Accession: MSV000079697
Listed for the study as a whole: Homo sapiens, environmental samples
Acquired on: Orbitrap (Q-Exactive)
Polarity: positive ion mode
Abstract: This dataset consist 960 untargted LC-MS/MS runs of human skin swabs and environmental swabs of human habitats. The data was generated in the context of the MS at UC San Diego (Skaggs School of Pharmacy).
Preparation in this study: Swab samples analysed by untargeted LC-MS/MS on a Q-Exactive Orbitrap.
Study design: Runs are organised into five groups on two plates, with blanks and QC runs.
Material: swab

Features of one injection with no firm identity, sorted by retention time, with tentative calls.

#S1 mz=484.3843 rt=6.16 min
mass_to_charge=468.3603 | int=5
mass_to_charge=467.3578 | int=13 | assignment=C24H51O8+ loss of NH3
mass_to_charge=447.3461 | int=4
mass_to_charge=327.2011 | int=8 | assignment=C14H31O8+ loss of C10H23N
mass_to_charge=273.2424 | int=5
mass_to_charge=229.2159 | int=8 | assignment=C14H29O2+
mass_to_charge=185.1900 | int=4
mass_to_charge=177.1121 | int=18 | assignment=C8H17O4+
mass_to_charge=141.1656 | int=3
mass_to_charge=134.0893 | int=5
mass_to_charge=133.0860 | int=56
mass_to_charge=117.0913 | int=6 | assignment=C6H13O2+
mass_to_charge=99.1183 | int=3
mass_to_charge=90.0636 | int=6
mass_to_charge=89.0602 | int=100 | assignment=C4H9O2+
mass_to_charge=87.0446 | int=6 | assignment=C4H7O2+
mass_to_charge=85.1017 | int=27 | assignment=C6H13+
mass_to_charge=83.0861 | int=3
Annotation: Tentatively CCCCCCCCCCOCCOCCOCCOCCOCCOCCOCCO or a related isomer (C24H50O8, [M+NH4]+). Likely class: Organooxygen compounds. Confidence 0.53.
Ranked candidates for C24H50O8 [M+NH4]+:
CCCCCCCCCCOCCOCCOCCOCCOCCOCCOCCO 0.39
something else 0.61

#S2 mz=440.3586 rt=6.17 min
mass_to_charge=424.3345 | int=7
mass_to_charge=423.3309 | int=21 | assignment=C22H47O7+ loss of NH3
mass_to_charge=283.1748 | int=12 | assignment=C12H27O7+ loss of C10H23N
mass_to_charge=273.2473 | int=3
mass_to_charge=239.1526 | int=2
mass_to_charge=229.2160 | int=10 | assignment=C14H29O2+
mass_to_charge=221.1414 | int=2
mass_to_charge=185.1899 | int=3
mass_to_charge=177.1121 | int=16 | assignment=C8H17O4+
mass_to_charge=141.1657 | int=3
mass_to_charge=134.0893 | int=4
mass_to_charge=133.0860 | int=52
mass_to_charge=117.0910 | int=4
mass_to_charge=90.0636 | int=6
mass_to_charge=89.0602 | int=100 | assignment=C4H9O2+
mass_to_charge=87.0454 | int=4
mass_to_charge=85.1017 | int=25 | assignment=C6H13+
mass_to_charge=83.0869 | int=4
Annotation: Tentatively CCCCCCCCCCOCCOCCOCCOCCOCCOCCO or a related isomer (C22H46O7, [M+NH4]+). Likely class: Organooxygen compounds. Confidence 0.51.
Ranked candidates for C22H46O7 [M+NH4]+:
CCCCCCCCCCOCCOCCOCCOCCOCCOCCO 0.28
CC(C)CCCCCCCOCCOCCOCCOCCOCCOCCO 0.06
something else 0.66

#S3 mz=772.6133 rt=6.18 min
mass_to_charge=301.2736 | int=7 | assignment=C18H37O3+
mass_to_charge=285.2793 | int=6 | assignment=C18H37O2+
mass_to_charge=225.0428 | int=6
mass_to_charge=195.0502 | int=7 | assignment=C6H11O7+
mass_to_charge=191.0733 | int=9
mass_to_charge=177.1121 | int=12 | assignment=C8H17O4+
mass_to_charge=147.0472 | int=34
mass_to_charge=145.0699 | int=7
mass_to_charge=133.0860 | int=34
mass_to_charge=117.0913 | int=27 | assignment=C6H13O2+
mass_to_charge=99.1173 | int=7 | assignment=C7H15+
mass_to_charge=97.1016 | int=12 | assignment=C7H13+
mass_to_charge=95.0164 | int=27
mass_to_charge=89.0602 | int=100 | assignment=C4H9O2+
mass_to_charge=87.0446 | int=21 | assignment=C4H7O2+
mass_to_charge=85.1017 | int=38 | assignment=C6H13+
mass_to_charge=83.0869 | int=6
mass_to_charge=77.0060 | int=6
Annotation: Likely formula C40H82O12 ([M+NH4]+, ion C40H86NO12+). Confidence 0.86.
Ranked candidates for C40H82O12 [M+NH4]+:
CCCCCCCCCCCCOCC(C)OCC(C)OCC(C)OCC(C)OCC(C)OCC(C)OCCOCCOCCOCCOCCO 0.10
CCCCCCCCCCCCCOCC(C)OCC(C)OCC(C)OCC(C)OCC(C)OCCOCCOCCOCCOCCOCCO 0.05
something else 0.85
